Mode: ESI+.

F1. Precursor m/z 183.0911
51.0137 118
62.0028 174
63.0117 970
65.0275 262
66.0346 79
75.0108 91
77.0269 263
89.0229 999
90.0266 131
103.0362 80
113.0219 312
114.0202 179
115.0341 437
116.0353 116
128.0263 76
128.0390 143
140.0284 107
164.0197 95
Composition C12H11N2+; not identified further. A better scan would help confirm this. Much of the strong signal is not assigned to this ion. RT 1.2 min.

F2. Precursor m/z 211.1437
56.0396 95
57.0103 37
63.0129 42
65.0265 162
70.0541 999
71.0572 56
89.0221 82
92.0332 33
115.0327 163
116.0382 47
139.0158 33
Best ion formula, uncertain: C11H19N2O2+. A better scan would help confirm this. Much of the strong signal is not assigned to this ion. RT 1.2 min.

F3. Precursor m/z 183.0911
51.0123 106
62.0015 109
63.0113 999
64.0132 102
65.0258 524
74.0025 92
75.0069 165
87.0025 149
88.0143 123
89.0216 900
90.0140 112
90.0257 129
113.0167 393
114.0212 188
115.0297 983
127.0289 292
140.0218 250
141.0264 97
C12H11N2+; most likely C12H10N2 as [M+H]+. No structure assigned. A better scan would help confirm this. RT 1.2 min.
Candidates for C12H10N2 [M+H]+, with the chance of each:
- Harman, Cc1nccc2c1[nH]c1ccccc12, p=0.48
- Marinoquinoline A, Cc1nc2ccccc2c2cc[nH]c12, p=0.03
- something else, p=0.49
Peak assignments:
- m/z 62.0015 C4N+

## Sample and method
Source: Antarctic bacteria
MS platform: Agilent QTOF
Study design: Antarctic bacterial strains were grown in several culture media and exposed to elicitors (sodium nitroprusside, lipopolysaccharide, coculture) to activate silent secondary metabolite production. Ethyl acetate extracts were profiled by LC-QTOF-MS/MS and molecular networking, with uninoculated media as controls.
Run details: medium: M2
Title: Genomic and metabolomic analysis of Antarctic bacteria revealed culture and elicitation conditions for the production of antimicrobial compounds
